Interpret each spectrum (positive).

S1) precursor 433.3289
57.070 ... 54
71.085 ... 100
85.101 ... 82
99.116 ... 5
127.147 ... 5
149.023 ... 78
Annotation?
Ion C27H45O4+, likely [M+H]+ of C27H44O4; structure open. Likely class: Benzene and substituted derivatives. tR 12.4 min.
Peak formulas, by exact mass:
  57.070: C4H9+
  71.085: C5H11+
  85.101: C6H13+
  99.116: C7H15+
  127.147: C9H19+
  149.023: C8H5O3+
Possible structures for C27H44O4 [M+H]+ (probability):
  CC(C)CCCCCCCOC(=O)c1ccccc1C(=O)OCCCCCCC(C)C: 0.14
  2-O-decyl 1-O-nonyl benzene-1,2-dicarboxylate, CCCCCCCCCCOC(=O)c1ccccc1C(=O)OCCCCCCCCC: 0.09
  not listed: 0.77

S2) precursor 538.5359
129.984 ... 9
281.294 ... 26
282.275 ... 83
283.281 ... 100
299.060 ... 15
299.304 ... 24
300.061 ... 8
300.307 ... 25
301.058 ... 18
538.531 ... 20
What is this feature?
Ion formula C34H69N2O2+; adduct and structure open. What was isolated is the M+1 isotope of that ion. tR 13.2 min.

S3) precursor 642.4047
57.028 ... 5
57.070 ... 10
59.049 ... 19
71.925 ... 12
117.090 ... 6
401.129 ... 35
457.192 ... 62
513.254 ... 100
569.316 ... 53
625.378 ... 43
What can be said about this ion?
Losses from the precursor: NH3 to 625.378. By mass alone: 117.090 C6H13O2+, 59.049 C3H7O+, 57.070 C4H9+. tR 13.1 min.

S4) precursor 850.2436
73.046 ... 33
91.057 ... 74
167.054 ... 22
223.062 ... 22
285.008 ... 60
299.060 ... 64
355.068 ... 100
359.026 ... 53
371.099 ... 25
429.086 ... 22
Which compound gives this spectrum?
Reads as siloxane background ion. tR 13.2 min.

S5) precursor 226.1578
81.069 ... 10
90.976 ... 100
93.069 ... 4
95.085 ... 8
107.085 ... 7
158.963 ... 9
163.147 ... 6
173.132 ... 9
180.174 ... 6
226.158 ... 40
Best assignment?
By mass alone: 173.132 C13H17+, 107.085 C8H11+, 95.085 C7H11+, 81.069 C6H9+. tR 13.0 min.

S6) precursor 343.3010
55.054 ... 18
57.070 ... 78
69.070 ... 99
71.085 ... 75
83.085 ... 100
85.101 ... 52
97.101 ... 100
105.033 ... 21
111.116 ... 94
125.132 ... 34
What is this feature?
By mass alone: 125.132 C9H17+, 111.116 C8H15+, 97.101 C7H13+, 85.101 C6H13+, 83.085 C6H11+, 71.085 C5H11+, 69.070 C5H9+, 57.070 C4H9+, 55.054 C4H7+. Tentative formulas, best first: C21H43OS+ (score 0.12, explains 84%). tR 12.4 min.

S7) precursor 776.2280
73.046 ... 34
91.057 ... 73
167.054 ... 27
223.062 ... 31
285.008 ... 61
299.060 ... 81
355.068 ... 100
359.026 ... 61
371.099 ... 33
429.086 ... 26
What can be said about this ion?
Reads as siloxane background ion. tR 12.5 min.

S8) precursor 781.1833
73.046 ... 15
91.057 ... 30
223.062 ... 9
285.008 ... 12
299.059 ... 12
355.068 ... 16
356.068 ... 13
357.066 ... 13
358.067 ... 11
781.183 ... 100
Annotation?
Unassigned. tR 12.7 min.

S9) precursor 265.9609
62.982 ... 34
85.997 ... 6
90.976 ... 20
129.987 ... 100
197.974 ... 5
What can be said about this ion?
Reads as inorganic or metal-containing ion. tR 13.2 min.

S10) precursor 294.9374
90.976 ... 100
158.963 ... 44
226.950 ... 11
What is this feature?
Reads as inorganic or metal-containing ion. tR 12.6 min.

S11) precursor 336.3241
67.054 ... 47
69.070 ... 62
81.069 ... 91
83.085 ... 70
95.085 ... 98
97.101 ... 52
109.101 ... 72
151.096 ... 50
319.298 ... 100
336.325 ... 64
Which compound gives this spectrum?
Tentatively the lipid FA 22:2 amide (C22H41NO, [M+H]+). tR 12.8 min.
Peak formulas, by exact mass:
  67.054: C5H7+
  69.070: C5H9+
  81.069: C6H9+
  83.085: C6H11+
  95.085: C7H11+
  97.101: C7H13+
  109.101: C8H13+
  319.298: C22H39O+ (loss of NH3)
  336.325: C22H42NO+ (precursor)

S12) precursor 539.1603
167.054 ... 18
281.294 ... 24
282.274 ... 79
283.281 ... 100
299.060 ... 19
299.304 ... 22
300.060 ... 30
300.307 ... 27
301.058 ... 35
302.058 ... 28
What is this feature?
Not annotated. tR 13.2 min.

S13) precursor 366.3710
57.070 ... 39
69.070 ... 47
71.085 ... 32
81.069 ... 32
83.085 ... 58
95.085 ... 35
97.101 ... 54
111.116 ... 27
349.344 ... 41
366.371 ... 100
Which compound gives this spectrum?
Ion C24H48NO+, likely [M+H]+ of C24H47NO; structure open. Likely class: Fatty Acyls. tR 13.0 min.
Peak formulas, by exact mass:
  57.070: C4H9+
  69.070: C5H9+
  71.085: C5H11+
  81.069: C6H9+
  83.085: C6H11+
  95.085: C7H11+
  97.101: C7H13+
  111.116: C8H15+
  349.344: C24H45O+ (loss of NH3)
  366.371: C24H48NO+ (precursor)

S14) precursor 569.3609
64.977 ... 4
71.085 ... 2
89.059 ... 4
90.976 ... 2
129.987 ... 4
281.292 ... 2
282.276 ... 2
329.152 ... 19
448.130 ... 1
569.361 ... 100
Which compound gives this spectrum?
[M+K]+ of C30H58O5S; probably CCCCCCCCCCCCOC(=O)CCSCCC(=O)OCCCCCCC(O)CCCCC or a near isomer. Likely class: Carboxylic acids and derivatives. Another ion of the same compound would help confirm this. tR 12.9 min.
Peak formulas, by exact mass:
  71.085: C5H11+
  329.152: C15H30KO3S+
  569.361: C30H58KO5S+ (precursor)

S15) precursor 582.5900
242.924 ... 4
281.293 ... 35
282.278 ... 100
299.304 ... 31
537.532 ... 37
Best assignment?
[M+NH4]+ of C36H72N2O2; a weak lead is N-[2-(hexadecanoylamino)ethyl]octadecanamide, CCCCCCCCCCCCCCCCCC(=O)NCCNC(=O)CCCCCCCCCCCCCCC or something close to it. tR 12.9 min.
Peak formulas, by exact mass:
  281.293: C18H37N2+
  282.278: C18H36NO+
  299.304: C18H39N2O+
  537.532: C34H69N2O2+ (loss of C2H7N)
Possible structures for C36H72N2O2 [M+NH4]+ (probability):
  N-[2-(hexadecanoylamino)ethyl]octadecanamide, CCCCCCCCCCCCCCCCCC(=O)NCCNC(=O)CCCCCCCCCCCCCCC: 0.64
  not listed: 0.36

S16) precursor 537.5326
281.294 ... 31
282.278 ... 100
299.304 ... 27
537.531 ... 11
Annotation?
[M+H]+ of C34H68N2O2; probably N-[2-(hexadecanoylamino)ethyl]hexadecanamide, CCCCCCCCCCCCCCCC(=O)NCCNC(=O)CCCCCCCCCCCCCCC or a near isomer. Likely class: Fatty Acyls. tR 13.1 min.
Peak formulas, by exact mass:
  281.294: C18H37N2+
  282.278: C18H36NO+
  299.304: C18H39N2O+
  537.531: C34H69N2O2+ (precursor)
Possible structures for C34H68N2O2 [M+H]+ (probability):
  N-[2-(hexadecanoylamino)ethyl]hexadecanamide, CCCCCCCCCCCCCCCC(=O)NCCNC(=O)CCCCCCCCCCCCCCC: 0.73
  2-hexyl-N-[2-(2-hexyldecanoylamino)ethyl]decanamide, CCCCCCCCC(CCCCCC)C(=O)NCCNC(=O)C(CCCCCC)CCCCCCCC: 0.04
  not listed: 0.23

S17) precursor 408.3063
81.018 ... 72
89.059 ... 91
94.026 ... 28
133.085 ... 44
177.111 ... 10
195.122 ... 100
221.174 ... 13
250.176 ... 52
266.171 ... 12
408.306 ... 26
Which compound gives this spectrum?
Ion formula probably C22H43NNaO4+. tR 13.0 min.
Peak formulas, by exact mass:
  81.018: CH5O4+
  94.026: C3H5NNaO+
  221.174: C11H25O4+
  250.176: C13H25NNaO2+
  266.171: C13H25NNaO3+
  408.306: C22H43NNaO4+ (precursor)

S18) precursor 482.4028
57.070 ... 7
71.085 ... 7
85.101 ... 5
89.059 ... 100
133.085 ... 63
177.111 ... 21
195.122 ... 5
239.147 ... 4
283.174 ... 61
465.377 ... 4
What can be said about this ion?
Ion C25H56NO7+, likely [M+NH4]+ of C25H52O7; structure open. Likely class: Organooxygen compounds. tR 12.7 min.
Peak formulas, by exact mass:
  57.070: C4H9+
  71.085: C5H11+
  85.101: C6H13+
  195.122: C8H19O5+
  239.147: C10H23O6+
  283.174: C12H27O7+
  465.377: C25H53O7+ (loss of NH3)
Possible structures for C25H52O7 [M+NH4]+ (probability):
  CCCCCCCCCCCCCOCCOCCOCCOCCOCCOCCO: 0.27
  CCCCCCCCCCCC(C)OCCOCCOCCOCCOCCOCCO (in silico): 0.08
  not listed: 0.65

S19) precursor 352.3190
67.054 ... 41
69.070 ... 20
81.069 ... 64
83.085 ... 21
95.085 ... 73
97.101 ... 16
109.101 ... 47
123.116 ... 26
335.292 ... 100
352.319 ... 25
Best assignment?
Tentatively the lipid FA 22:3 (C22H38O2, [M+NH4]+). tR 12.9 min.
Peak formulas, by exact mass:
  67.054: C5H7+
  69.070: C5H9+
  81.069: C6H9+
  83.085: C6H11+
  95.085: C7H11+
  97.101: C7H13+
  109.101: C8H13+
  123.116: C9H15+
  335.292: C22H39O2+ (loss of NH3)
  352.319: C22H42NO2+ (precursor)

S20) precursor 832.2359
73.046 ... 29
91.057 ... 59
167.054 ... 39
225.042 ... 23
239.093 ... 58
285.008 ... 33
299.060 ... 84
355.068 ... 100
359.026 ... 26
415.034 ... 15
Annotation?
Reads as siloxane background ion. tR 13.2 min.

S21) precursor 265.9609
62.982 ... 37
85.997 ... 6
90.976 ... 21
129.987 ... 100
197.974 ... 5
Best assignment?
Reads as inorganic or metal-containing ion. tR 12.5 min.

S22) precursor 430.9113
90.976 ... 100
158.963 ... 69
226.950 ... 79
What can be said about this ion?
Probably not a sample metabolite as such: salt cluster ion, C6H6O12Na7+. tR 12.7 min.

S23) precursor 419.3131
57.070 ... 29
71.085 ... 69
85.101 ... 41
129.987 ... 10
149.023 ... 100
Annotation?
Tentative formulas, best first: C26H43O4+ (score 0.80, explains 67%). Assuming C26H43O4+: main product ions: 149.023 C8H5O3+, 85.101 C6H13+, 71.085 C5H11+, 57.070 C4H9+. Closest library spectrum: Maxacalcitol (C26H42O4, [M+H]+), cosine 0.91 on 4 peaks; too weak to name it. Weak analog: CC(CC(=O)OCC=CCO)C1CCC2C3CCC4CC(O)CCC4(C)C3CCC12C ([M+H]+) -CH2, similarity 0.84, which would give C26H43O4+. tR 12.8 min.

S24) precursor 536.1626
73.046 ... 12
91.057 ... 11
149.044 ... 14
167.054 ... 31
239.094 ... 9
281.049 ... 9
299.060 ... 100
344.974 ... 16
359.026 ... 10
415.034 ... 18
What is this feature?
Reads as siloxane background ion. tR 13.1 min.

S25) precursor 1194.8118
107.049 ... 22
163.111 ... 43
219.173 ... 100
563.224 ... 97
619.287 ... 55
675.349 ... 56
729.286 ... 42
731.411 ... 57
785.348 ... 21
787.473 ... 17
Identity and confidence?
[M+NH4]+ of C73H108O12, probably Antioxidant 1010, CC(C)(C)c1cc(CCC(=O)OCC(COC(=O)CCc2cc(C(C)(C)C)c(O)c(C(C)(C)C)c2)(COC(=O)CCc2cc(C(C)(C)C)c(O)c(C(C)(C)C)c2)COC(=O)CCc2cc(C(C)(C)C)c(O)c(C(C)(C)C)c2)cc(C(C)(C)C)c1O. tR 12.9 min.
Peak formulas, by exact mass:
  107.049: C7H7O+ hydroxybenzyl
  163.111: C11H15O+
  219.173: C15H23O+ (piece *Cc1cc(C(C)(C)C)c(O)c(C(C)(C)C)c1)
  675.349: C40H51O9+
  729.286: C41H45O12+
  731.411: C44H59O9+
  785.348: C45H53O12+
  787.473: C48H67O9+
Possible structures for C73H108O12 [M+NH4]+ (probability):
  Antioxidant 1010, CC(C)(C)c1cc(CCC(=O)OCC(COC(=O)CCc2cc(C(C)(C)C)c(O)c(C(C)(C)C)c2)(COC(=O)CCc2cc(C(C)(C)C)c(O)c(C(C)(C)C)c2)COC(=O)CCc2cc(C(C)(C)C)c(O)c(C(C)(C)C)c2)cc(C(C)(C)C)c1O: 0.85
  not listed: 0.15

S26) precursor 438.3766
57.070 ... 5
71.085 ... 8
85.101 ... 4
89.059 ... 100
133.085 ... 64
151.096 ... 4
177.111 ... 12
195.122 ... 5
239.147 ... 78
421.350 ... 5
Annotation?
Ion C23H52NO6+, likely [M+NH4]+ of C23H48O6; structure open. Likely class: Organooxygen compounds. tR 12.9 min.
Peak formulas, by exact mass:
  57.070: C4H9+
  71.085: C5H11+
  85.101: C6H13+
  151.096: C6H15O4+
  195.122: C8H19O5+
  239.147: C10H23O6+
  421.350: C23H49O6+ (loss of NH3)
Possible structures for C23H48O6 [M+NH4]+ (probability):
  2-[2-[2-[2-(2-tridecoxyethoxy)ethoxy]ethoxy]ethoxy]ethanol, CCCCCCCCCCCCCOCCOCCOCCOCCOCCO: 0.20
  CCCCCCCCCCCC(C)OCCOCCOCCOCCOCCO (in silico): 0.11
  not listed: 0.69

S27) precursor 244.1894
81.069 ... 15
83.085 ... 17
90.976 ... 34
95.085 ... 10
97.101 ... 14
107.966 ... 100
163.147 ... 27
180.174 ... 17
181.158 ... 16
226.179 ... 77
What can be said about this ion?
Ion C13H26NO3+, likely [M+H]+ of C13H25NO3; structure open. tR 13.2 min.
Peak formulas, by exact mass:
  81.069: C6H9+
  83.085: C6H11+
  95.085: C7H11+
  97.101: C7H13+
  163.147: C12H19+ (loss of CH7NO3)
  180.174: C12H22N+ (loss of CH2O2 + H2O)
  181.158: C12H21O+ (loss of CH5NO2)
  226.179: C13H24NO2+ (loss of H2O)
Possible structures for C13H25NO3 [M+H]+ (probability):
  13-amino-13-oxotridecanoic acid, NC(=O)CCCCCCCCCCCC(=O)O (in silico): 0.12
  not listed: 0.88

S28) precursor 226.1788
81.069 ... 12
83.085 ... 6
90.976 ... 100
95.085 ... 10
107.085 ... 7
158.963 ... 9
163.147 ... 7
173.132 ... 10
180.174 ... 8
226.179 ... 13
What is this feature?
Ion formula probably C13H24NO2+. Much of the strong signal is not assigned to this ion. tR 12.8 min.

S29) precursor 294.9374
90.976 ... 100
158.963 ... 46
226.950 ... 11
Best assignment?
Reads as inorganic or metal-containing ion. tR 13.2 min.

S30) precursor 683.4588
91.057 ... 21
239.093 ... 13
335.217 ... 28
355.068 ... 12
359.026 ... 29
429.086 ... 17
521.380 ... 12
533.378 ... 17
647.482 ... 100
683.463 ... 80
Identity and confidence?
Losses from the precursor: HCl to 647.482. tR 12.5 min.

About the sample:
Listed for the study as a whole: environmental samples, Synechococcus
Mass spectrometer: Q Exactive Plus
Preparation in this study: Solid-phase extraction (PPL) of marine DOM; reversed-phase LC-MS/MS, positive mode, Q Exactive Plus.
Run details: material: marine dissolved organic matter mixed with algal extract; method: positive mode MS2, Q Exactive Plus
Study: DOM Inter-Laboratory-LCMS-2021-Lab030
Accession: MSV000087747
